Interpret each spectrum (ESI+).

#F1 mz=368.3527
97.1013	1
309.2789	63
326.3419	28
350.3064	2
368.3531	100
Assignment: Ion formula probably C23H46NO2+. RT = 24.2 min.
Peak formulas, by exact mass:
- 309.2789 = C20H37O2+ (loss of C3H9N)
- 326.3419 = C21H44NO+ (loss of C2H2O)
- 368.3531 = C23H46NO2+ precursor

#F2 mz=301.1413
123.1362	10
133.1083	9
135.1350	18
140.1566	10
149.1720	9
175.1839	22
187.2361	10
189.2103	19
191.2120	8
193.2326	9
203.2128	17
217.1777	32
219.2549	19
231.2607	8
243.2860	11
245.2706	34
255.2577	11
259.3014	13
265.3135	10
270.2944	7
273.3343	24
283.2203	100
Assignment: Ion formula probably C16H22NaO4+. This scan alone may not settle the call. RT = 24.5 min

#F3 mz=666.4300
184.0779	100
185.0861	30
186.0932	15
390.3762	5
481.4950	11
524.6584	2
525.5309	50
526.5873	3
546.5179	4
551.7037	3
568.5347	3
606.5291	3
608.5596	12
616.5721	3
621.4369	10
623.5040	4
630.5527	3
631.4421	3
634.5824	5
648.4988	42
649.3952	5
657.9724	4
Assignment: Ion formula probably C33H65NO10P+. This scan alone may not settle the call. Some main peaks are unassigned, so the spectrum may be mixed. RT = 24.5 min

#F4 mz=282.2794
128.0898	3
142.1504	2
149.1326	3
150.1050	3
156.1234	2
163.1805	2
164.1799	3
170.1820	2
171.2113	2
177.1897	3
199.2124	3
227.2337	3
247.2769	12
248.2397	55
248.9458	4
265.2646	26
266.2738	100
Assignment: Ion formula probably C18H36NO+. Some main peaks are unassigned, so the spectrum may be mixed. RT = 24.6 min

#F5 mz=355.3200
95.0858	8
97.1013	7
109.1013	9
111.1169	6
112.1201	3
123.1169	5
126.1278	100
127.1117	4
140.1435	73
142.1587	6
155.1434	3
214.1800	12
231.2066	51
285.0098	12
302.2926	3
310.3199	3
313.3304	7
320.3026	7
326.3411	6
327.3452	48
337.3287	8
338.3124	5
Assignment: Fragments with one fitting formula: 142.1587 C9H20N+, 140.1435 C9H18N+, 126.1278 C8H16N+, 123.1169 C9H15+, 111.1169 C8H15+, 109.1013 C8H13+, 97.1013 C7H13+, 95.0858 C7H11+. RT = 24.7 min

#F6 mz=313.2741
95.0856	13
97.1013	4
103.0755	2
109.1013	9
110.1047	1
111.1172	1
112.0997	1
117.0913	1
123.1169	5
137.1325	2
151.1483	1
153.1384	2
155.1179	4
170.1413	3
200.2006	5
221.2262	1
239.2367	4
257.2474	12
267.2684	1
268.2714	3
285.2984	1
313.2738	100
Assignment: Likely the lipid MG 16:0 (C19H38O4, [M+H-H2O]+). RT = 24.7 min.
Peak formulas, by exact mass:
- 95.0856 = C7H11+
- 97.1013 = C7H13+
- 103.0755 = C5H11O2+
- 109.1013 = C8H13+
- 111.1172 = C8H15+
- 117.0913 = C6H13O2+
- 123.1169 = C9H15+
- 137.1325 = C10H17+
- 151.1483 = C11H19+
- 221.2262 = C16H29+ (loss of C3H8O3)
- 239.2367 = C16H31O+ (loss of C3H6O2)
- 257.2474 = C16H33O2+ (loss of C3H4O)
- 267.2684 = C18H35O+ (loss of CH2O2)
- 313.2738 = C19H37O3+ precursor

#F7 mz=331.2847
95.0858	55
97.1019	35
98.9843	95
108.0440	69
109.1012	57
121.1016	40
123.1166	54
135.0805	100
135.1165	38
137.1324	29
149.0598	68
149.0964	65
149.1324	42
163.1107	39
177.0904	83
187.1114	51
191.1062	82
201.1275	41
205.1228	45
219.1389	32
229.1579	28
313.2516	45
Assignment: Ion formula probably C19H39O4+. This ion alone may not settle the call. RT = 24.7 min

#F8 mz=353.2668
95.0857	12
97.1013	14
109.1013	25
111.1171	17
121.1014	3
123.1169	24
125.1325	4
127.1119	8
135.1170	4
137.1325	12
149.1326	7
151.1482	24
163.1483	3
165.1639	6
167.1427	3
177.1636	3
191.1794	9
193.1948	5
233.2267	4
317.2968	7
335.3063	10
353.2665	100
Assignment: Ion formula probably C21H37O4+. This spectrum alone may not be enough to confirm it. RT = 24.8 min.
Peak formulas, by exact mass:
- 95.0857 = C7H11+
- 97.1013 = C7H13+
- 109.1013 = C8H13+
- 111.1171 = C8H15+
- 121.1014 = C9H13+
- 123.1169 = C9H15+
- 125.1325 = C9H17+
- 127.1119 = C8H15O+
- 135.1170 = C10H15+
- 137.1325 = C10H17+
- 149.1326 = C11H17+
- 151.1482 = C11H19+
- 163.1483 = C12H19+
- 165.1639 = C12H21+
- 167.1427 = C11H19O+
- 177.1636 = C13H21+
- 191.1794 = C14H23+
- 193.1948 = C14H25+
- 233.2267 = C17H29+
- 353.2665 = C21H37O4+ precursor

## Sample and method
Source: Mus musculus; MERS coronavirus
Acquired on: LTQ Orbitrap Velos
Study design: Lipidomics of lungs from hDPP4 transgenic mice infected with mouse-adapted icMERS-CoV at two doses, compared with mock-infected controls, sampled on days 2, 4 and 7. The study is part of a multi-omics compendium of host responses to viral infection.
Run details: material: lung; time: day 2; treatment: icMERS-CoV MA1 infection, 5x10^4 pfu; method: lipidomics LC-MS/MS positive mode, LTQ Orbitrap Velos, HSS T3; strain: C57BL/6J-hDPP4; dose: 5x10^4 pfu
Title: Mouse lung lipidome response to an icMERS coronavirus MM001
